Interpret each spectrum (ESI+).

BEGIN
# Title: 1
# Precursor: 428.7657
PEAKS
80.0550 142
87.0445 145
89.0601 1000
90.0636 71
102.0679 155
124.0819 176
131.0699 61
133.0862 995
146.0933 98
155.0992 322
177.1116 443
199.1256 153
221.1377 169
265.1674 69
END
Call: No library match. No confident formula. Small ions: 89.0601 C4H9O2+, 87.0445 C4H7O2+. Often a marker: 89.0601 (polyethylene glycol unit); isomers are possible. Retention 3.3 min.

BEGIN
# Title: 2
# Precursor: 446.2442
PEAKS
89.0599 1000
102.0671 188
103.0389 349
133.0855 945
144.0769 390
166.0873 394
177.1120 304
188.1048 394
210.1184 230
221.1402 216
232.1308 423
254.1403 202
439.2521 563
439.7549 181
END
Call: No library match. No confident formula. Small ions: 103.0389 C4H7O3+, 89.0599 C4H9O2+. Often a marker: 89.0599 (polyethylene glycol unit); isomers are possible. Retention 3.3 min.

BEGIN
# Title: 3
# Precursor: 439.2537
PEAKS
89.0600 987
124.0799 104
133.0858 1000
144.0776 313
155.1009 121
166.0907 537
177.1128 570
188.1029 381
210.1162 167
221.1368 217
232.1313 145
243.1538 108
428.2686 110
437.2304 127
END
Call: Best ion formula, uncertain: C20H39O10+. Another ion of the same compound would help confirm this. Retention 3.3 min.
Fragment ions: 221.1368 = C10H21O5+; 177.1128 = C8H17O4+; 89.0600 = C4H9O2+

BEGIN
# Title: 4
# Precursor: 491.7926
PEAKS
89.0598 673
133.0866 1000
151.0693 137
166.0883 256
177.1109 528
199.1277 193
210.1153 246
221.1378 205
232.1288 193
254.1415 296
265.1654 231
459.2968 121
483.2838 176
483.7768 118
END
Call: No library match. No confident formula. Small ions: 89.0598 C4H9O2+. Often a marker: 89.0598 (polyethylene glycol unit); isomers are possible. Retention 3.4 min.

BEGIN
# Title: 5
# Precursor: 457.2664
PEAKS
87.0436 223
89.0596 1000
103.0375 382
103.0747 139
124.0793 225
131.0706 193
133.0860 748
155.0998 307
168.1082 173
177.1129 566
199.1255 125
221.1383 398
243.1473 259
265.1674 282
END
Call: Ion formula C20H41O11+; adduct and structure open. This scan alone may not settle the call. Retention 3.4 min.
Fragment ions: 221.1383 = C10H21O5+; 177.1129 = C8H17O4+; 131.0706 = C6H11O3+; 103.0747 = C5H11O2+; 89.0596 = C4H9O2+; 87.0436 = C4H7O2+

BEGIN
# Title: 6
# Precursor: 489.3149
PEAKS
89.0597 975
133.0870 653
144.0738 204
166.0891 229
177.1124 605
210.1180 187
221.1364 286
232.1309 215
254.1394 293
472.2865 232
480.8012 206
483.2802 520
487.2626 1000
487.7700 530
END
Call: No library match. No confident formula. Neutral losses: NH3 to 472.2865. Small ions: 89.0597 C4H9O2+. Often a marker: 89.0597 (polyethylene glycol unit); isomers are possible. Retention 3.4 min.

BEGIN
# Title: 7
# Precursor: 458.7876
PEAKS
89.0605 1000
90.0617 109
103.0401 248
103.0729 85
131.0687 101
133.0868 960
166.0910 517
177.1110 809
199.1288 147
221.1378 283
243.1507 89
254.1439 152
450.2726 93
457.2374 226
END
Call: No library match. No confident formula. Small ions: 89.0605 C4H9O2+. Often a marker: 89.0605 (polyethylene glycol unit); isomers are possible. Retention 3.4 min.

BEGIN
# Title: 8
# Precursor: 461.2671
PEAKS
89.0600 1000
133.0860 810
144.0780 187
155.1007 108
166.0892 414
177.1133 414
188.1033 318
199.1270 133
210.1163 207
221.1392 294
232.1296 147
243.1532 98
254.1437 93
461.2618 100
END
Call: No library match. No confident formula. Small ions: 89.0600 C4H9O2+. Often a marker: 89.0600 (polyethylene glycol unit); isomers are possible. Retention 3.3 min.

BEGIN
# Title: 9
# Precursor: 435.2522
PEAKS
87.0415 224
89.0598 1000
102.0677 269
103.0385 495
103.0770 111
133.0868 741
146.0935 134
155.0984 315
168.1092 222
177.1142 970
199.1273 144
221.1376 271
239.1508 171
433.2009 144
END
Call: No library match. No confident formula. Small ions: 103.0385 C4H7O3+, 89.0598 C4H9O2+. Often a marker: 89.0598 (polyethylene glycol unit); isomers are possible. Retention 3.3 min.

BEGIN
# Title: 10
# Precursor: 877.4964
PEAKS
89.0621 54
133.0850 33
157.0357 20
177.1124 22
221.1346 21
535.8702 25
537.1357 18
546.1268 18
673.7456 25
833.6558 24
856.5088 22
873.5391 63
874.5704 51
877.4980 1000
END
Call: Best ion formula, uncertain: C38H78NaO20+. Another ion of the same compound would help confirm this. Retention 3.3 min.

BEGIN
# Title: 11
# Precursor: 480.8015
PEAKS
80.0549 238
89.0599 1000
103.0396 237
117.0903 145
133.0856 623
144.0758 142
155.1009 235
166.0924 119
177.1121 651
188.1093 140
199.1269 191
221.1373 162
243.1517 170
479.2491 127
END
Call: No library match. No confident formula. Small ions: 144.0758 C5H10N3O2+, 103.0396 C4H7O3+, 89.0599 C4H9O2+. Often a marker: 89.0599 (polyethylene glycol unit); isomers are possible. Retention 3.4 min.

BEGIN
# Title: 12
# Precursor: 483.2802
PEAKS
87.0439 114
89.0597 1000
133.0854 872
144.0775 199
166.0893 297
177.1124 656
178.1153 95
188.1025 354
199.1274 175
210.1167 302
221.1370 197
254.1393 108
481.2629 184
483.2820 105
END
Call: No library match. No confident formula. Small ions: 89.0597 C4H9O2+, 87.0439 C4H7O2+. Often a marker: 89.0597 (polyethylene glycol unit); isomers are possible. Retention 3.4 min.

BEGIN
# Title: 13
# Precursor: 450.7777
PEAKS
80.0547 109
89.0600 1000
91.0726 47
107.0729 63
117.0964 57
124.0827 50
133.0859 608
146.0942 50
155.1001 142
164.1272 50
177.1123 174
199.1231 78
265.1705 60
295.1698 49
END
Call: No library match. No confident formula. Small ions: 164.1272 C7H18NO3+, 89.0600 C4H9O2+. Often a marker: 89.0600 (polyethylene glycol unit); isomers are possible. Retention 3.4 min.

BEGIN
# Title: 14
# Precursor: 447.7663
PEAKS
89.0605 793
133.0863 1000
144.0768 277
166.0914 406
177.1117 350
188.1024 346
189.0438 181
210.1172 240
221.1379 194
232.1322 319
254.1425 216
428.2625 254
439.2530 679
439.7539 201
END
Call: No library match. No confident formula. Small ions: 89.0605 C4H9O2+. Often a marker: 89.0605 (polyethylene glycol unit); isomers are possible. Retention 3.3 min.

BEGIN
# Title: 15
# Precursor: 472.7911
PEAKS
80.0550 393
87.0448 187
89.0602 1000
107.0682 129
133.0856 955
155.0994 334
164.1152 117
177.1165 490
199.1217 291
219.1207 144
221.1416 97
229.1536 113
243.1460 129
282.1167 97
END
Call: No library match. No confident formula. Small ions: 89.0602 C4H9O2+, 87.0448 C4H7O2+. Often a marker: 89.0602 (polyethylene glycol unit); isomers are possible. Retention 3.4 min.

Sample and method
Organism: Homo sapiens
Acquired on: maXis impact HD
Study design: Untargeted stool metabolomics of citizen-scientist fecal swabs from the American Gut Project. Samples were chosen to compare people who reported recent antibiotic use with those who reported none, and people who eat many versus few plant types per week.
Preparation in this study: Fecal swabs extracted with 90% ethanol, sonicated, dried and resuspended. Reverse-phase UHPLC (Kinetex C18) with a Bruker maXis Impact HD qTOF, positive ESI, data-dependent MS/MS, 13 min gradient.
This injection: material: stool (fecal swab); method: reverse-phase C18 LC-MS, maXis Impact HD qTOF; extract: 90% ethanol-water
Data set: American Gut Phase 1 - Metabolomics
